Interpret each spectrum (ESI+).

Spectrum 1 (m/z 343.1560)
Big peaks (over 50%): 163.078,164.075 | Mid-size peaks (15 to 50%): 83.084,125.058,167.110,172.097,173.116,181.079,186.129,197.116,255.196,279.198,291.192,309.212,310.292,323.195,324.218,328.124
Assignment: Composition C20H23O5+; not identified further. A better scan would help confirm this. Some main peaks are unassigned, so the spectrum may be mixed. RT 270 s.

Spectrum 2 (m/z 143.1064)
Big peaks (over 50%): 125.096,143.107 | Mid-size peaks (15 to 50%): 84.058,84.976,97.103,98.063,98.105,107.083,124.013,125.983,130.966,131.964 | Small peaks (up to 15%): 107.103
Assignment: Ion formula probably C8H15O2+. RT 269 s.

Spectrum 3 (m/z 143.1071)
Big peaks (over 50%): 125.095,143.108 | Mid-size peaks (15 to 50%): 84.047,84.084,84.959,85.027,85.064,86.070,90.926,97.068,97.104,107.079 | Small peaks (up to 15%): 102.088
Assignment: Ion C8H15O2+, likely [M+H]+ of C8H14O2; structure open. RT 270 s.

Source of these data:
Species: Homo sapiens
Instrument: maXis
Study design: Skin and body-site metabolomes of human volunteers (surfers) sampled at several body sites. Each volunteer was swabbed at up to nine body sites, allowing comparison of metabolite profiles between body sites.
Preparation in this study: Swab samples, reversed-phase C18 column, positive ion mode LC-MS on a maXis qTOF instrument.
Sample: method: C18 column, positive mode, maXis; material: skin swab, foot
Study: Surferbiome Morocco
Tags: surferbiome, americangut
